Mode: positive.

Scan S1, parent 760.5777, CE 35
MAIN PEAKS: [57.070 [C4H9+]; 71.086 [C5H11+]; 89.060 [C4H9O2+]; 133.087 [C6H13O3+]; 177.113 [C8H17O4+]; 760.581 [precursor]]
OTHER PEAKS: [69.070; 73.065 [C4H9O+]; 83.086; 85.102 [C6H13+]; 87.045 [C4H7O2+]; 97.102 [C7H13+]; 117.092 [C6H13O2+]; 131.071; 161.118; 221.139 [C10H21O5+]; 241.253; 285.279 [C18H37O2+]; 309.192; 329.307 [C20H41O3+]; 547.474; 743.555 [C38H79O13+ loss of NH3]]
Assignment: Tentatively CCCCCCCCCCCCCCOCCOCCOCCOCCOCCOCCOCCOCCOCCOCCOCCOCCO or a related isomer (C38H78O13, [M+NH4]+). Class: Organooxygen compounds. Retention 1.2 min.
Structure candidates for C38H78O13 [M+NH4]+, most likely first: CCCCCCCCCCCCCCOCCOCCOCCOCCOCCOCCOCCOCCOCCOCCOCCOCCO (52%) | none of these (48%)

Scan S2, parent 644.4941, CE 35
MAIN PEAKS: [57.070 [C4H9+]; 71.086 [C5H11+]; 85.102 [C6H13+]; 89.060 [C4H9O2+]; 133.087 [C6H13O3+]; 177.113 [C8H17O4+]; 627.470 [C32H67O11+ loss of NH3]; 644.497 [precursor]]
OTHER PEAKS: [69.070 [C5H9+]; 73.065 [C4H9O+]; 87.044 [C4H7O2+]; 97.102; 111.117; 112.896; 117.092 [C6H13O2+]; 175.097; 221.139 [C10H21O5+]; 257.249 [C16H33O2+]; 265.165; 301.275 [C18H37O3+]; 309.192; 459.282 [C20H43O11+ loss of C12H27N]]
Assignment: Tentatively CCCCCCCCCCCCOCCOCCOCCOCCOCCOCCOCCOCCOCCOCCO or a related isomer (C32H66O11, [M+NH4]+). Class: Organooxygen compounds. Retention 1.2 min.
Structure candidates for C32H66O11 [M+NH4]+, most likely first: CCCCCCCCCCCCOCCOCCOCCOCCOCCOCCOCCOCCOCCOCCO (52%) | none of these (48%)

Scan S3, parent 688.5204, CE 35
MAIN PEAKS: [57.070 [C4H9+]; 71.086 [C5H11+]; 85.102 [C6H13+]; 89.060 [C4H9O2+]; 133.087 [C6H13O3+]; 177.113 [C8H17O4+]; 671.496 [C34H71O12+ loss of NH3]; 688.524 [precursor]]
OTHER PEAKS: [73.065 [C4H9O+]; 87.045 [C4H7O2+]; 97.101 [C7H13+]; 99.117; 117.092 [C6H13O2+]; 131.071; 213.222; 221.140 [C10H21O5+]; 257.249 [C16H33O2+]; 301.275 [C18H37O3+]; 309.192; 311.296; 503.309 [C22H47O12+ loss of C12H27N]; 587.218]
Assignment: Tentatively CCCCCCCCCCCCOCCOCCOCCOCCOCCOCCOCCOCCOCCOCCOCCO or a related isomer (C34H70O12, [M+NH4]+). Class: Organooxygen compounds. Retention 1.2 min.
Structure candidates for C34H70O12 [M+NH4]+, most likely first: CCCCCCCCCCCCOCCOCCOCCOCCOCCOCCOCCOCCOCCOCCOCCO (55%) | none of these (45%)

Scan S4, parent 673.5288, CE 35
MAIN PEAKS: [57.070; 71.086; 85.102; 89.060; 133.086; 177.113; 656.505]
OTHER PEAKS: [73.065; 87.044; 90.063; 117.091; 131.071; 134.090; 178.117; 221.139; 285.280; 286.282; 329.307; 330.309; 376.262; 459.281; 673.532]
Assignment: Ion C34H74NO11+, likely [M+NH4]+ of C34H70O11; structure open. The selected precursor is its M+1 isotope peak. Retention 1.2 min.

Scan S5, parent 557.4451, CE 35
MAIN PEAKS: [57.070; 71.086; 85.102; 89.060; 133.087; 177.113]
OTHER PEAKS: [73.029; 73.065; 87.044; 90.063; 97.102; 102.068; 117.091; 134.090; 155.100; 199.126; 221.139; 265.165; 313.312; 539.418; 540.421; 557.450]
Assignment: Tentatively Octaethylene glycol monododecyl ether, CCCCCCCCCCCCOCCOCCOCCOCCOCCOCCOCCOCCO or a related isomer (C28H58O9, [M+NH4]+). Class: Organooxygen compounds. The selected precursor is its M+1 isotope peak. The spectrum may be mixed. Retention 1.2 min.

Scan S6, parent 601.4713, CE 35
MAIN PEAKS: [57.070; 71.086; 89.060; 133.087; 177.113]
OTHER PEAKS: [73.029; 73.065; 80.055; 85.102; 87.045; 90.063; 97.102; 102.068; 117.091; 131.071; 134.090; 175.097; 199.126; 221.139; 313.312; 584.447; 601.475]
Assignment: [M+NH4]+ of C30H62O10; probably Polidocanol, CCCCCCCCCCCCOCCOCCOCCOCCOCCOCCOCCOCCOCCO or a near isomer. Class: Organooxygen compounds. The selected precursor is its M+1 isotope peak. The spectrum may be mixed. Retention 1.2 min.

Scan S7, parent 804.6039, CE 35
MAIN PEAKS: [57.070 [C4H9+]; 71.086 [C5H11+]; 85.102 [C6H13+]; 89.060 [C4H9O2+]; 133.087 [C6H13O3+]; 177.113 [C8H17O4+]]
OTHER PEAKS: [69.070; 73.065 [C4H9O+]; 83.086 [C6H11+]; 87.045 [C4H7O2+]; 97.102; 117.091 [C6H13O2+]; 187.097; 221.139 [C10H21O5+]; 285.280 [C18H37O2+]; 309.193 [C14H29O7+]; 329.306 [C20H41O3+]; 376.260; 412.221; 545.546; 787.580 [C40H83O14+ loss of NH3]; 804.608 [precursor]]
Assignment: Ion C40H86NO14+, likely [M+NH4]+ of C40H82O14; structure open. Class: Organooxygen compounds. Retention 1.2 min.
Structure candidates for C40H82O14 [M+NH4]+, most likely first: CCCCCCCCCCCCCCOCCOCCOCCOCCOCCOCCOCCOCCOCCOCCOCCOCCOCCO (49%) | none of these (51%)

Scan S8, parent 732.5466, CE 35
MAIN PEAKS: [57.070 [C4H9+]; 71.086 [C5H11+]; 85.102 [C6H13+]; 87.045 [C4H7O2+]; 89.060 [C4H9O2+]; 133.087 [C6H13O3+]; 177.113 [C8H17O4+]; 732.552 [precursor]]
OTHER PEAKS: [73.065 [C4H9O+]; 95.086; 97.102 [C7H13+]; 99.117; 117.092 [C6H13O2+]; 150.000; 161.118; 221.139 [C10H21O5+]; 257.248 [C16H33O2+]; 265.166 [C12H25O6+]; 283.176; 301.275 [C18H37O3+]; 311.296 [C20H39O2+]; 715.525 [C36H75O13+ loss of NH3]]
Assignment: Tentatively CCCCCCCCCCCCOCCOCCOCCOCCOCCOCCOCCOCCOCCOCCOCCOCCO or a related isomer (C36H74O13, [M+NH4]+). Class: Organooxygen compounds. Retention 1.2 min.
Structure candidates for C36H74O13 [M+NH4]+, most likely first: CCCCCCCCCCCCOCCOCCOCCOCCOCCOCCOCCOCCOCCOCCOCCOCCO (51%) | none of these (49%)

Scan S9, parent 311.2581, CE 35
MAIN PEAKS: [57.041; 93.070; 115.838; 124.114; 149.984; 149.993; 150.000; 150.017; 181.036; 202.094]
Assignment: Ion formula C19H35O3+; adduct and structure open. This scan alone may not settle the call. Much of the strong signal is not assigned to this ion. Retention 1.3 min.

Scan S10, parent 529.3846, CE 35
MAIN PEAKS: [59.061 [C2H7N2+]; 76.039 [C2H6NO2+]; 121.094; 133.061 [C4H9N2O3+]; 146.117 [C7H16NO2+]; 149.973; 149.981; 149.996; 181.160 [C12H21O+]; 272.259 [C16H34NO2+]; 297.221; 529.386 [precursor]]
Assignment: Ion C28H53N2O7+, likely [M+H]+ of C28H52N2O7; structure open. Class: Carboxylic acids and derivatives. This scan alone may not settle the call. Retention 1.3 min.

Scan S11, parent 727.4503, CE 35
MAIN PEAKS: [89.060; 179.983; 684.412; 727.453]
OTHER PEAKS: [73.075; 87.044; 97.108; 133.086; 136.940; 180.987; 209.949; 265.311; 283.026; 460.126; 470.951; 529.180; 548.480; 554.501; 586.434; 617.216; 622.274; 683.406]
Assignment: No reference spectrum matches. Formula: undetermined. Retention 1.4 min.

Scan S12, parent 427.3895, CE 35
MAIN PEAKS: [324.327 [C21H42NO+ loss of C4H9NO2]]
OTHER PEAKS: [57.070 [C4H9+]; 71.086; 95.086; 286.247]
Assignment: Tentatively carboxymethyl-dimethyl-[3-(octadecanoylamino)propyl]azanium, CCCCCCCCCCCCCCCCCC(=O)NCCC[N+](C)(C)CC(=O)[O-] or a related isomer (C25H50N2O3, [M+H]+). Class: Carboxylic acids and derivatives. Retention 1.4 min.
Structure candidates for C25H50N2O3 [M+H]+, most likely first: carboxymethyl-dimethyl-[3-(octadecanoylamino)propyl]azanium, CCCCCCCCCCCCCCCCCC(=O)NCCC[N+](C)(C)CC(=O)[O-] (53%) | CC(C)CCCCCCCCCCCCCCC(=O)NCCC[N+](C)(C)CC(=O)[O-] (3%) | none of these (44%)

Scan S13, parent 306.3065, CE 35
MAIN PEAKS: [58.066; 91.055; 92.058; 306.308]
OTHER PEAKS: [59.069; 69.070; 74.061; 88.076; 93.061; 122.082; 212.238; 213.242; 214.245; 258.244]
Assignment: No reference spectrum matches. Formula: undetermined. Retention 1.4 min.

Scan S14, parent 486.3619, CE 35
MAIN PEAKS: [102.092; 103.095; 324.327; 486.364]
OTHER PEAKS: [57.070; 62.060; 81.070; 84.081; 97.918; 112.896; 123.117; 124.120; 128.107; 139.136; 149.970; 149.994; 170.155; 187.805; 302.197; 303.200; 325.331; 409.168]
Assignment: Tentatively CC1(C)CC(OC(=O)CCC(=O)OC2CC(C)(C)N(CCO)C(C)(C)C2)CC(C)(C)N1CCO (C26H48N2O6, [M+H]+). The selected precursor is its M+1 isotope peak. Retention 1.4 min.

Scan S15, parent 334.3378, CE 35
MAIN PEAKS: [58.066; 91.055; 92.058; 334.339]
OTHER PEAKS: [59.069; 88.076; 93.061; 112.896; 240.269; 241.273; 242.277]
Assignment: Ion formula probably C23H42N+. The selected precursor is its M+2 isotope peak. Retention 1.4 min.

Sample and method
Sample origin: Vibrio cholerae
Mass spectrometer: Thermo Fusion Orbitrap
Study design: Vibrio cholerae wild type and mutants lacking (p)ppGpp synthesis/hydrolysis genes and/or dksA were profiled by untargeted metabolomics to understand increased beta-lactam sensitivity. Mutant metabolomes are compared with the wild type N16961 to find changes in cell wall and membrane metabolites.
Sample: strain: N16961 background; material: bacterial cells; method: hilic pos; sample source: Bacterial origin; factor: mutanat
Data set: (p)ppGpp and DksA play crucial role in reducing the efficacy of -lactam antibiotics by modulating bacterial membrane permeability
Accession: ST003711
